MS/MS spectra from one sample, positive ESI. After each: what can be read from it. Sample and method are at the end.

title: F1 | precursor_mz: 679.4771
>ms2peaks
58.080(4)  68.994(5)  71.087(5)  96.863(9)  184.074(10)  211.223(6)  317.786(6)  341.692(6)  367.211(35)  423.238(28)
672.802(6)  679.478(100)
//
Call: Low-mass fragments fit 71.087 C5H11+. Candidate ion formulas, none certain: C37H68NaO9+, score 0.16. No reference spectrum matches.

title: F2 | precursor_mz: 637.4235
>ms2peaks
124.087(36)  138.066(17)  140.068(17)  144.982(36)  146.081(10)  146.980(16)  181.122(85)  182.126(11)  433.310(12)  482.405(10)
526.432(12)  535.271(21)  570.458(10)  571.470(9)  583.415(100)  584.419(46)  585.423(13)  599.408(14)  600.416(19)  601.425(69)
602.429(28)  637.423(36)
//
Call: Low-mass fragments fit 146.081 C6H12NO3+, 138.066 C6H8N3O+, 124.087 C6H10N3+. No formula scored well. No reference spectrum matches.

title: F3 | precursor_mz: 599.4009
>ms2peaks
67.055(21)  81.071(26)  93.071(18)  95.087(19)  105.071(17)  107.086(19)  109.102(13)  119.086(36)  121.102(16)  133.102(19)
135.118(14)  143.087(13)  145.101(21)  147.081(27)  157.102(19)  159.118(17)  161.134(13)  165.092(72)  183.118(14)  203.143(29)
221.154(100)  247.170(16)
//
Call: Candidate ion formulas, none certain: C29H59O12+, score 0.80. If right, neutral C29H58O12, [M+H]+. Under C29H59O12+: assigned ions: 247.170 C16H23O2+, 221.154 C14H21O2+, 203.143 C14H19O+, 183.118 C14H15+, 165.092 C10H13O2+, 161.134 C12H17+, 159.118 C12H15+, 157.102 C12H13+, 147.081 C10H11O+, 145.101 C11H13+, 143.087 C11H11+, 135.118 C10H15+, 133.102 C10H13+, 121.102 C9H13+, 119.086 C9H11+, 109.102 C8H13+, 107.086 C8H11+, 105.071 C8H9+, 95.087 C7H11+, 93.071 C7H9+, 81.071 C6H9+, 67.055 C5H7+. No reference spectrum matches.

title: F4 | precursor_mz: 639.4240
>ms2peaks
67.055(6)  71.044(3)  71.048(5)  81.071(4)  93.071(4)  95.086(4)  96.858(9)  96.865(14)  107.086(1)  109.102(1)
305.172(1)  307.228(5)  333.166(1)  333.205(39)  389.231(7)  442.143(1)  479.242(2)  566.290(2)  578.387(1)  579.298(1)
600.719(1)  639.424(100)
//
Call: Low-mass fragments fit 95.086 C7H11+, 93.071 C7H9+, 81.071 C6H9+, 67.055 C5H7+. No formula scored well. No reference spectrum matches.

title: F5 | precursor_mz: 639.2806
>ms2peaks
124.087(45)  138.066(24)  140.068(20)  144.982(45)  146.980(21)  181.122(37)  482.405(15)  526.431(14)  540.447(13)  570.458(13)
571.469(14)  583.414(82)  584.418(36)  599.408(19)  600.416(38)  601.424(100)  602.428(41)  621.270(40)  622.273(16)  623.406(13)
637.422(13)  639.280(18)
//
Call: Low-mass fragments fit 138.066 C6H8N3O+, 124.087 C6H10N3+. No formula scored well. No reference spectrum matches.

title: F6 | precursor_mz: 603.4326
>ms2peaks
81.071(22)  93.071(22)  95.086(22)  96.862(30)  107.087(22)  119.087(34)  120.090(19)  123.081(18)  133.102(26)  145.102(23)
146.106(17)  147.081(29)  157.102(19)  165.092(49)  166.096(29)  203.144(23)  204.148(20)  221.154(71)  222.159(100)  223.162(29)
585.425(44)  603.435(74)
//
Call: Neutral losses: H2O to 585.425. Low-mass fragments fit 157.102 C12H13+, 145.102 C11H13+, 133.102 C10H13+, 123.081 C8H11O+, 119.087 C9H11+, 107.087 C8H11+, 95.086 C7H11+, 93.071 C7H9+, 81.071 C6H9+. No formula scored well. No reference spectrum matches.

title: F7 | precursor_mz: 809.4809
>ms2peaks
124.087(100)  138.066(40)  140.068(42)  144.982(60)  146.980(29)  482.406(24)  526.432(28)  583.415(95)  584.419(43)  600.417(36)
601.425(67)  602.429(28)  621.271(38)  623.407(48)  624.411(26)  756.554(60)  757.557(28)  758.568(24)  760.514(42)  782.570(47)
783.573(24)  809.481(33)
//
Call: Low-mass fragments fit 138.066 C6H8N3O+, 124.087 C6H10N3+. No formula scored well. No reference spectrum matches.

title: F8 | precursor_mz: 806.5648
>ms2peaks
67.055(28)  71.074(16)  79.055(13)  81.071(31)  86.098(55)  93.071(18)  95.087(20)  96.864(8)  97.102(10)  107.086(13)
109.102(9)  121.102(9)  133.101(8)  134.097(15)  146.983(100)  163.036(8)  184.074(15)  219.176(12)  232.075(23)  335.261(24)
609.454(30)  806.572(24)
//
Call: Ion C44H82NNaO8P+, likely [M+Na]+ of C44H82NO8P; structure open. Class: Glycerophospholipids. Estimated probability 0.71.
Fragment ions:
806.572: C44H82NNaO8P+ precursor
335.261: C21H35O3+
219.176: C15H23O+
146.983: C2H5NaO4P+
134.097: C9H12N+
133.101: C10H13+
121.102: C9H13+
109.102: C8H13+
107.086: C8H11+
97.102: C7H13+
95.087: C7H11+
93.071: C7H9+
86.098: C5H12N+
81.071: C6H9+
79.055: C6H7+
67.055: C5H7+

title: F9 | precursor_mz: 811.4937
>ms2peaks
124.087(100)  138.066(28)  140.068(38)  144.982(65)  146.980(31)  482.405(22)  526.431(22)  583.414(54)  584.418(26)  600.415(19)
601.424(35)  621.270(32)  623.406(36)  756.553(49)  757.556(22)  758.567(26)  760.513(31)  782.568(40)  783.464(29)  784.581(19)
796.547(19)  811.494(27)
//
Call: Neutral losses: C2H4 to 783.464. Low-mass fragments fit 138.066 C6H8N3O+, 124.087 C6H10N3+. No formula scored well. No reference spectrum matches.

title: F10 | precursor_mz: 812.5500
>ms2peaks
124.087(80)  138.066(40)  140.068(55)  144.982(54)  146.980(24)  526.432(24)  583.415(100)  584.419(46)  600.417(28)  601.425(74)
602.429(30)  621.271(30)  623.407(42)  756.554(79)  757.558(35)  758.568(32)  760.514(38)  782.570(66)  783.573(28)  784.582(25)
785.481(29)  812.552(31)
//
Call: Low-mass fragments fit 138.066 C6H8N3O+, 124.087 C6H10N3+. No formula scored well. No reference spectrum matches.

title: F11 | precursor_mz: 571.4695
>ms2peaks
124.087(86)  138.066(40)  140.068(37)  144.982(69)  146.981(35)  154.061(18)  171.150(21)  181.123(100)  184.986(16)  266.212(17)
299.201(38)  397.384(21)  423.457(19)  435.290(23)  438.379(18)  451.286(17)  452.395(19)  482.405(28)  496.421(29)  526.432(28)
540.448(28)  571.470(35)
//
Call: Low-mass fragments fit 154.061 C6H8N3O2+, 138.066 C6H8N3O+, 124.087 C6H10N3+. No formula scored well. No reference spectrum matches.

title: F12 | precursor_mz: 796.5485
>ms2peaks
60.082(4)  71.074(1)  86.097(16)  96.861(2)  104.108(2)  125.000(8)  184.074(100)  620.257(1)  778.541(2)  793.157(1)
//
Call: Ion C44H79NO9P+, likely [M+H]+ of C44H78NO9P; structure open. Class: Glycerophospholipids. Estimated probability 0.80.
Fragment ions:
184.074: C5H15NO4P+
125.000: C2H6O4P+
86.097: C5H12N+
60.082: C3H10N+

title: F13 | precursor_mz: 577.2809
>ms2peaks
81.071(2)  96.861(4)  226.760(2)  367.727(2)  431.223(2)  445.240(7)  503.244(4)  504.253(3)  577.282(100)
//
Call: Neutral losses: C5H8O4 to 445.240. Low-mass fragments fit 81.071 C6H9+. No formula scored well. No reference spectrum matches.
